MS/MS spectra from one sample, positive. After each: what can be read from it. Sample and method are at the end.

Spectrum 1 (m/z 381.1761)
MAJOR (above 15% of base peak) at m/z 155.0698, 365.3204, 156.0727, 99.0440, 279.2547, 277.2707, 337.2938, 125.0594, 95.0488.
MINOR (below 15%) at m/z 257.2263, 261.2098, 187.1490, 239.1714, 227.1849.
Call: No annotation. RT 506 s.

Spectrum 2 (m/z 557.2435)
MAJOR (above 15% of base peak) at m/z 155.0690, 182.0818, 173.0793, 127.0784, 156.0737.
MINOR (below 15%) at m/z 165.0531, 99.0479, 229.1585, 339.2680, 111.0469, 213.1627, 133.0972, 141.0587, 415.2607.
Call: No confident match or formula. RT 474 s.

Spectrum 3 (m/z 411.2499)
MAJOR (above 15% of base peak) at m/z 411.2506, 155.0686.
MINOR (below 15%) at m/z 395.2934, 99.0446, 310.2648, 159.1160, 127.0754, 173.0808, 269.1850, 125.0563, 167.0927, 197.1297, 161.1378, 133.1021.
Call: Best ion formula, uncertain: C24H36NaO4+. RT 477 s.

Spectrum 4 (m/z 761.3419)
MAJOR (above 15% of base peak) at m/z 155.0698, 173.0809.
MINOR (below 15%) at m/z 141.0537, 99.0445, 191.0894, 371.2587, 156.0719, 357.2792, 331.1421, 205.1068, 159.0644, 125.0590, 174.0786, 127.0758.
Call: Fragments with one fitting formula: 127.0758 C7H11O2+, 99.0445 C5H7O2+. RT 479 s.

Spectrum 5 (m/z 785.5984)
MAJOR (above 15% of base peak) at m/z 357.2836, 358.2839 [C24H38O2+•], 339.2690 [C24H35O+].
MINOR (below 15%) at m/z 375.2895 [C24H39O3+], 359.2853, 215.1798 [C16H23+], 195.1381 [C12H19O2+], 321.2576 [C24H33+], 243.2110 [C18H27+], 340.2714, 221.1536 [C14H21O2+], 247.1695 [C16H23O2+], 357.9001, 275.2008 [C18H27O2+].
Call: The ion is C48H81O8+. (p = 1.00). RT 499 s.
Ranked candidates for C24H40O4 [2M+H]+: Deoxycholic acid, CC(CCC(=O)O)C1CCC2C3CCC4CC(O)CCC4(C)C3CC(O)C12C, p=0.30 | ChenoDeoxyCholic acid, CC(CCC(=O)O)C1CCC2C3C(O)CC4CC(O)CCC4(C)C3CCC12C, p=0.13 | Hyodeoxycholic acid, CC(CCC(=O)O)C1CCC2C3CC(O)C4CC(O)CCC4(C)C3CCC12C, p=0.05 | CC(CCC(=O)O)C1CCC2C3CCC4CC(O)CCC4(C)C3C(O)CC12C, p=0.04 | 1beta,3alpha-Dihydroxy-5beta-cholan-24-oic Acid, CC(CCC(=O)O)C1CCC2C3CCC4CC(O)CC(O)C4(C)C3CCC12C, p=0.03 | not listed, p=0.45

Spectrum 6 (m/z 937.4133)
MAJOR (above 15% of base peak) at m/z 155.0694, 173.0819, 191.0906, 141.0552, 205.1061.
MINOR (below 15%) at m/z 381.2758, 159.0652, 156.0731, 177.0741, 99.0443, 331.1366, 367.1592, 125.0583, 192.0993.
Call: Fragments with one fitting formula: 141.0552 C7H9O3+, 99.0443 C5H7O2+. RT 495 s.

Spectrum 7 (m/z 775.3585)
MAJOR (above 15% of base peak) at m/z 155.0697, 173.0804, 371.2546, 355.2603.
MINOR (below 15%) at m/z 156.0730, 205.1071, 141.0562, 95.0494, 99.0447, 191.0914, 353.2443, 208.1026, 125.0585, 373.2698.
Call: Fragments with one fitting formula: 99.0447 C5H7O2+, 95.0494 C6H7O+. RT 484 s.

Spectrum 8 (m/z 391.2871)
MAJOR (above 15% of base peak) at m/z 309.2585 [C23H33+ (CH6O4 lost)], 145.1016 [C11H13+], 355.2637 [C24H35O2+ (2 H2O lost)], 199.1481 [C15H19+ (C9H20O4 lost)], 215.1794 [C16H23+ (C8H16O4 lost)], 149.1327 [C11H17+], 337.2531 [C24H33O+ (3 H2O lost)], 310.2604, 201.1636 [C15H21+ (C9H18O4 lost)], 213.1638 [C16H21+ (C8H18O4 lost)], 147.1167 [C11H15+], 159.1166 [C12H15+].
MINOR (below 15%) at m/z 227.1795 [C17H23+ (C7H16O4 lost)], 161.1323 [C12H17+].
Call: [M+H]+ of C24H38O4; best candidate, uncertain: 12-Ketolithocholic acid, CC(CCC(=O)O)C1CCC2C3CCC4CC(O)CCC4(C)C3CC(=O)C12C. Class: Steroids and steroid derivatives. (p = 0.56). RT 469 s.
Ranked candidates for C24H38O4 [M+H]+: 12-Ketolithocholic acid, CC(CCC(=O)O)C1CCC2C3CCC4CC(O)CCC4(C)C3CC(=O)C12C, p=0.56 | CC(CC(O)C(=O)O)C1CCC2C3CCC4CCCCC4(C)C3CC(=O)C12C, p=0.05 | 7beta-Hydroxy-12-oxo-5beta-cholan-24-oic Acid, CC(CCC(=O)O)C1CCC2C3C(O)CC4CCCCC4(C)C3CC(=O)C12C, p=0.04 | not listed, p=0.35

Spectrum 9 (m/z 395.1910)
MAJOR (above 15% of base peak) at m/z 155.0698 [C8H11O3+], 173.0811 [C8H13O4+], 95.0496 [C6H7O+].
MINOR (below 15%) at m/z 125.0593 [C7H9O2+], 145.1011 [C11H13+], 97.0651 [C6H9O+], 127.0745 [C7H11O2+], 156.0710, 99.0449, 141.0546 [C7H9O3+], 95.0866, 265.1861, 135.1155, 199.1436.
Call: Best ion formula, uncertain: C17H31O10+. (p = 0.78). RT 488 s.

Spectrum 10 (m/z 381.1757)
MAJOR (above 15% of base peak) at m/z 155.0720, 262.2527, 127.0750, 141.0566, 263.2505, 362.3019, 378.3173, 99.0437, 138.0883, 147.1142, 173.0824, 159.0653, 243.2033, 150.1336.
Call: Best ion formula, uncertain: C16H29O10+. Some main peaks are unassigned, so the spectrum may be mixed. RT 466 s.

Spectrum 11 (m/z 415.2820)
MAJOR (above 15% of base peak) at m/z 413.2662, 415.2811 [C24H40NaO4+ precursor], 397.3064, 357.2789 [C24H37O2+ (H3NaO2 lost)], 215.1794 [C16H23+], 355.2658, 159.1172 [C12H15+], 133.0989, 147.1154, 199.1451, 227.1792 [C17H23+ (C7H17NaO4 lost)], 119.0834, 135.1196, 145.1014 [C11H13+].
Call: The ion is C24H40NaO4+. Class: Steroids and steroid derivatives. (p = 1.00). RT 515 s.

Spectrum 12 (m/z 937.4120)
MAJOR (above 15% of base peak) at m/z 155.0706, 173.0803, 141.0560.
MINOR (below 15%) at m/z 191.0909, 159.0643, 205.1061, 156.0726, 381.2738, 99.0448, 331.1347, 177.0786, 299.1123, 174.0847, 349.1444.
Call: Fragments with one fitting formula: 155.0706 C8H11O3+, 99.0448 C5H7O2+. RT 493 s.

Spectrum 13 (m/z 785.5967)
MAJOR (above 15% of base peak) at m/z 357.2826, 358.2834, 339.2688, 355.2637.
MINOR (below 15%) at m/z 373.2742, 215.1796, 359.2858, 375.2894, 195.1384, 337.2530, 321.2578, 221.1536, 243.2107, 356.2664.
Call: The ion is C48H81O8+. RT 502 s.

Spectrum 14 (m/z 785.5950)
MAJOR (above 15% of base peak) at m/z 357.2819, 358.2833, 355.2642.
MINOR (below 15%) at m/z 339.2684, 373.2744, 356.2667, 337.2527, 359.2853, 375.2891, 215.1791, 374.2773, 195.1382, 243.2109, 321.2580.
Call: The ion is C48H81O8+. RT 503 s.

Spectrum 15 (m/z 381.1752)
MAJOR (above 15% of base peak) at m/z 155.0698 [C8H11O3+], 97.0653 [C6H9O+], 125.0588 [C7H9O2+], 127.0750 [C7H11O2+], 95.0499 [C6H7O+], 131.0826, 201.1609, 145.0999, 362.3063, 185.1311 [C14H17+ (C2H12O10 lost)].
MINOR (below 15%) at m/z 107.0850 [C8H11+], 189.1651, 141.0568, 99.0414.
Call: Best ion formula, uncertain: C16H29O10+. (p = 0.80). RT 472 s.

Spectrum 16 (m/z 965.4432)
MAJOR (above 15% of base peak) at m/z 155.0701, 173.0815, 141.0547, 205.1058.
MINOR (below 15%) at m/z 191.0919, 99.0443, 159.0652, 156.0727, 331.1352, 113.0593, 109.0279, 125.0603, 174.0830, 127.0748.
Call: Fragments with one fitting formula: 141.0547 C7H9O3+, 99.0443 C5H7O2+. RT 495 s.

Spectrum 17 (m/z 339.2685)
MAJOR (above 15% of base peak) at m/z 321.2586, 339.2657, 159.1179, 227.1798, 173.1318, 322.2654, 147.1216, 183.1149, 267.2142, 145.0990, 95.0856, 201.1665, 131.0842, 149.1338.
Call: Best ion formula, uncertain: C24H35O+. RT 505 s.

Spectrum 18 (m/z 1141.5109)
MAJOR (above 15% of base peak) at m/z 155.0698 [C8H11O3+], 173.0802 [C8H13O4+], 205.1072 [C9H17O5+], 191.0913 [C8H15O5+], 141.0541 [C7H9O3+].
MINOR (below 15%) at m/z 156.0735, 159.0652 [C7H11O4+], 367.1592 [C15H27O10+], 99.0439 [C5H7O2+], 177.0749 [C7H13O5+], 331.1344, 381.1724 [C16H29O10+], 125.0592 [C7H9O2+], 317.1210 [C14H21O8+].
Call: [M+H]+ of C48H84O30; a weak lead is COCC1OC2OC3C(COC)OC(OC4C(COC)OC(OC5C(COC)OC(OC6C(COC)OC(OC7C(COC)OC(OC1C(O)C2OC)C(OC)C7O)C(OC)C6O)C(OC)C5O)C(OC)C4O)C(OC)C3O or something close to it. Class: Organooxygen compounds. (p = 0.50). RT 496 s.
Ranked candidates for C48H84O30 [M+H]+: COCC1OC2OC3C(COC)OC(OC4C(COC)OC(OC5C(COC)OC(OC6C(COC)OC(OC7C(COC)OC(OC1C(O)C2OC)C(OC)C7O)C(OC)C6O)C(OC)C5O)C(OC)C4O)C(OC)C3O, p=0.32 | COC1C2OC(CO)C(OC3OC(CO)C(OC4OC(CO)C(OC5OC(CO)C(OC6OC(CO)C(OC7OC(CO)C(O2)C(OC)C7OC)C(OC)C6OC)C(OC)C5OC)C(OC)C4OC)C(OC)C3OC)C1OC, p=0.10 | not listed, p=0.58

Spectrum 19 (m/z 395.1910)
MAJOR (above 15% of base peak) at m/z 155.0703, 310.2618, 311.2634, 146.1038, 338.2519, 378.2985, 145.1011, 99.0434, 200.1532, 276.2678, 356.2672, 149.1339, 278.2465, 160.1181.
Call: Best ion formula, uncertain: C17H31O10+. Some main peaks are unassigned, so the spectrum may be mixed. RT 466 s.

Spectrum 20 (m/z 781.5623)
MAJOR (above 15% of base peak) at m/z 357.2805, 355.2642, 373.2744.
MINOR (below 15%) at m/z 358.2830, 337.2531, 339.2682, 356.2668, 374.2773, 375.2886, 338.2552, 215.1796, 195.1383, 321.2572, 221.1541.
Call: The ion is C48H77O8+. RT 504 s.

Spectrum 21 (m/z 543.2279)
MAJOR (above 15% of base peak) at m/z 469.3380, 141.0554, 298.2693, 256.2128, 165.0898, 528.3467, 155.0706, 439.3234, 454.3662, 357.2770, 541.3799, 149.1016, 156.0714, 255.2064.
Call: Fragments with one fitting formula: 155.0706 C8H11O3+, 141.0554 C7H9O3+. RT 495 s.

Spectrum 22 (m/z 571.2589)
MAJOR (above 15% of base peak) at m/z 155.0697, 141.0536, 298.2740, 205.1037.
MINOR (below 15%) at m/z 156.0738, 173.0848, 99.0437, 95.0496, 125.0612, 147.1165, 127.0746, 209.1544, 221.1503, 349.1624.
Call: Fragments with one fitting formula: 147.1165 C11H15+, 95.0496 C6H7O+. RT 471 s.

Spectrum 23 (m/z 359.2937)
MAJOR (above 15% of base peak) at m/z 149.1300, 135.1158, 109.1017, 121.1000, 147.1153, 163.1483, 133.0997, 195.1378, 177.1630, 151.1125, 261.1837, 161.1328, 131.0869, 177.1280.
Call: The ion is C24H39O2+. RT 487 s.

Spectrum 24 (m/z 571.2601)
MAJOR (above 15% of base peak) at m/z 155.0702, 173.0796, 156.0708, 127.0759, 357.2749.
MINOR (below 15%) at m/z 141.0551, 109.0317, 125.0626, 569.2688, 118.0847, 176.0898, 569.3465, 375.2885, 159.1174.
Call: Fragments with one fitting formula: 159.1174 C12H15+, 155.0702 C8H11O3+, 141.0551 C7H9O3+, 127.0759 C7H11O2+. RT 509 s.

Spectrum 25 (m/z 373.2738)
MAJOR (above 15% of base peak) at m/z 268.2628, 147.1162 [C11H15+], 145.1008 [C11H13+], 325.2535 [C23H33O+ (CH4O2 lost)], 107.0868, 105.0677, 213.1654, 161.1334, 269.2654, 355.2629 [C24H35O2+ (H2O lost)], 201.1638 [C15H21+ (C9H16O3 lost)], 199.1473 [C15H19+ (C9H18O3 lost)], 149.1313 [C11H17+], 187.1472 [C14H19+ (C10H18O3 lost)].
Call: The ion is C24H37O3+. Class: Steroids and steroid derivatives. (p = 1.00). RT 482 s.

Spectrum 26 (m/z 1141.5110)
MAJOR (above 15% of base peak) at m/z 155.0698 [C8H11O3+], 173.0803 [C8H13O4+], 205.1053, 191.0915 [C8H15O5+], 159.0642 [C7H11O4+], 141.0539 [C7H9O3+].
MINOR (below 15%) at m/z 156.0727, 367.1595 [C15H27O10+], 381.1768 [C16H29O10+], 299.1109 [C14H19O7+], 99.0430 [C5H7O2+], 177.0761 [C7H13O5+], 331.1390 [C15H23O8+], 127.0737.
Call: [M+H]+ of C48H84O30; a weak lead is COCC1OC2OC3C(COC)OC(OC4C(COC)OC(OC5C(COC)OC(OC6C(COC)OC(OC7C(COC)OC(OC1C(O)C2OC)C(OC)C7O)C(OC)C6O)C(OC)C5O)C(OC)C4O)C(OC)C3O or something close to it. Class: Organooxygen compounds. (p = 0.50). RT 493 s.
Ranked candidates for C48H84O30 [M+H]+: COCC1OC2OC3C(COC)OC(OC4C(COC)OC(OC5C(COC)OC(OC6C(COC)OC(OC7C(COC)OC(OC1C(O)C2OC)C(OC)C7O)C(OC)C6O)C(OC)C5O)C(OC)C4O)C(OC)C3O, p=0.32 | COC1C2OC(CO)C(OC3OC(CO)C(OC4OC(CO)C(OC5OC(CO)C(OC6OC(CO)C(OC7OC(CO)C(O2)C(OC)C7OC)C(OC)C6OC)C(OC)C5OC)C(OC)C4OC)C(OC)C3OC)C1OC, p=0.10 | not listed, p=0.58

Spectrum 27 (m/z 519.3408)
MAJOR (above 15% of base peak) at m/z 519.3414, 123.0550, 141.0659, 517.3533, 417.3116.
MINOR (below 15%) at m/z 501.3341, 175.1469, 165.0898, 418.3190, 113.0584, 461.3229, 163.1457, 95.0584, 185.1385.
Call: No confident match or formula. RT 494 s.

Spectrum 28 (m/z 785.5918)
MAJOR (above 15% of base peak) at m/z 357.2788 [C24H37O2+], 373.2731 [C24H37O3+], 355.2632 [C24H35O2+], 391.2841 [C24H39O4+], 358.2820, 309.2568 [C23H33+], 374.2762, 339.2669 [C24H35O+], 356.2640.
MINOR (below 15%) at m/z 392.2863, 337.2509 [C24H33O+], 375.2858, 310.2605, 340.2694.
Call: Best ion formula, uncertain: C48H81O8+. (p = 0.58). RT 466 s.

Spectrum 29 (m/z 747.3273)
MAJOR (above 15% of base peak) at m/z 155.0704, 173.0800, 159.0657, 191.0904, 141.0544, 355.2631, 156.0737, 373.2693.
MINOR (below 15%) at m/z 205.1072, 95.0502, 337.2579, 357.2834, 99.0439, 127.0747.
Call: Fragments with one fitting formula: 155.0704 C8H11O3+. RT 517 s.

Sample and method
Listed for the study as a whole: Homo sapiens, Rattus norvegicus
Mass spectrometer: maXis
Preparation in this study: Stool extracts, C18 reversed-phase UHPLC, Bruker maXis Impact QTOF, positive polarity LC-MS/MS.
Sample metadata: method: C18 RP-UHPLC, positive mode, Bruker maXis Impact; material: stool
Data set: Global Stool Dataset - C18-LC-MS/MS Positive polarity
